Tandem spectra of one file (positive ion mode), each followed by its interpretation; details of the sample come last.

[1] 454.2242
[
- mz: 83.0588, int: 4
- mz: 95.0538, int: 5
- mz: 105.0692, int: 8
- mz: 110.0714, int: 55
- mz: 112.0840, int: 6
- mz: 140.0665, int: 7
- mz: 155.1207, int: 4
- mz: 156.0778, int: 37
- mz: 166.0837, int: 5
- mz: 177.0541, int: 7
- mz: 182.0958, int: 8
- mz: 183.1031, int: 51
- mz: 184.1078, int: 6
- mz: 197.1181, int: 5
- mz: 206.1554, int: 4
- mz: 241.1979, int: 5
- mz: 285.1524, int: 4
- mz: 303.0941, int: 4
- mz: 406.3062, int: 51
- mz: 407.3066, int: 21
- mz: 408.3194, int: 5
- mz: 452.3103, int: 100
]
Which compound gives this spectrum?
Small ions: 110.0714 C5H8N3+, 105.0692 C8H9+. Possible markers: 110.0714 (histidine immonium). Elutes at 257 s.

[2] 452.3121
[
- mz: 103.0531, int: 6
- mz: 110.0708, int: 44 = C5H8N3+
- mz: 112.0866, int: 7 = C5H10N3+
- mz: 145.1003, int: 6 = C11H13+
- mz: 147.1145, int: 9
- mz: 155.0875, int: 8
- mz: 156.0770, int: 28 = C6H10N3O2+
- mz: 173.1321, int: 22 = C13H17+
- mz: 179.1281, int: 6 = C8H19O4+
- mz: 187.1492, int: 7
- mz: 197.1333, int: 7 = C15H17+
- mz: 199.1487, int: 7 = C15H19+
- mz: 207.1444, int: 7
- mz: 235.1443, int: 7 = C13H19N2O2+
- mz: 271.2017, int: 11 = C14H27N2O3+
- mz: 288.1990, int: 7
- mz: 310.1510, int: 6 = C15H22N2O5+•
- mz: 406.3053, int: 28 = C23H40N3O3+ (loss of CH2O2)
- mz: 407.3047, int: 7
- mz: 408.3135, int: 9
- mz: 450.3063, int: 8
- mz: 452.3112, int: 100
]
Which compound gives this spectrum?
Best ion formula, uncertain: C24H42N3O5+. Elutes at 260 s.
Structure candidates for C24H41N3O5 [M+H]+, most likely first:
  0.10 O=C(O)CCCCCCCCCCCCCCCCC(=O)NC(Cc1cnc[nH]1)C(=O)O (in silico)
  0.90 other

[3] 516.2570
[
- mz: 183.1063, int: 6
- mz: 184.0889, int: 3
- mz: 190.0494, int: 3
- mz: 196.1129, int: 4
- mz: 197.1197, int: 14 = C14H15N+•
- mz: 198.1192, int: 4
- mz: 210.0919, int: 12 = C14H12NO+
- mz: 210.1268, int: 12 = C15H16N+
- mz: 211.0972, int: 73 = C11H15O4+
- mz: 211.1333, int: 100 = C12H19O3+
- mz: 212.1014, int: 11
- mz: 212.1395, int: 16
- mz: 213.1397, int: 3
- mz: 227.1301, int: 17 = C15H17NO+•
- mz: 228.1336, int: 3
- mz: 272.1285, int: 11 = C16H18NO3+
- mz: 516.2574, int: 6 = C28H38NO8+ precursor
]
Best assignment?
Best ion formula, uncertain: C28H38NO8+. A better scan would help confirm this. Elutes at 263 s.

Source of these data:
Species: Mus musculus
Mass spectrometer: impact
Health: healthy
Extract: methanol-water (1:1)
Method: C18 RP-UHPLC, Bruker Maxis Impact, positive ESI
Material: caecum tissue
Dataset: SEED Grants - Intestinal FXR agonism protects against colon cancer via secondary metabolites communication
